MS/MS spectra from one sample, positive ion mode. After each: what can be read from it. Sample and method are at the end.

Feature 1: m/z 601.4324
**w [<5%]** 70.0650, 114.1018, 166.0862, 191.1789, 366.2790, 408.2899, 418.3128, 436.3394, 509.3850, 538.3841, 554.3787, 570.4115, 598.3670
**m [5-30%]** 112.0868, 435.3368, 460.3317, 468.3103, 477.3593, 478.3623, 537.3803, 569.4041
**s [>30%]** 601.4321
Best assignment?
Losses from the precursor: CH4O to 569.4041. Fragments with one fitting formula: 114.1018 C5H12N3+, 70.0650 C4H8N+. Retention 10.9 min.

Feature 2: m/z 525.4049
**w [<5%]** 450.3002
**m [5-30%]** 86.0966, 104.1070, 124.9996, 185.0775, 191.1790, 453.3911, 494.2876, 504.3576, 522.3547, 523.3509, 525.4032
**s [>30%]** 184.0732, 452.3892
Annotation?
Fragments with one fitting formula: 104.1070 C5H14NO+, 86.0966 C5H12N+. Retention 10.9 min.

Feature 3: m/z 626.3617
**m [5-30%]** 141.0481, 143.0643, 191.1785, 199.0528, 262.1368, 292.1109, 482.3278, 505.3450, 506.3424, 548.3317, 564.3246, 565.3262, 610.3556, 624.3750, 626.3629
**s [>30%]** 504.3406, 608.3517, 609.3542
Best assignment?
Ion formula probably C35H52N3O5S+. Retention 11.0 min.
Peak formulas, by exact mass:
m/z 626.3629 precursor
m/z 608.3517 C35H50N3O4S+
m/z 564.3246 C33H46N3O3S+
m/z 548.3317 C33H46N3O2S+
m/z 262.1368 C14H20N3S+
m/z 143.0643 C6H11N2S+
m/z 141.0481 C6H9N2S+

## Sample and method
Organism: Hyrtios (sponge)
Study design: Marine sponges of many genera from several tropical locations were profiled by LC-MS/MS to study bromotyrosine alkaloids and their link to the microbiome. The design is observational, comparing sponge genera, with technical replicate injections per specimen.
Run details: extract: dichloromethane-methanol (1:1); material: frozen sponge tissue; setting: Solomon Islands; method: C18 reversed phase, positive ESI, Bruker ImpactII Qq-TOF
Title: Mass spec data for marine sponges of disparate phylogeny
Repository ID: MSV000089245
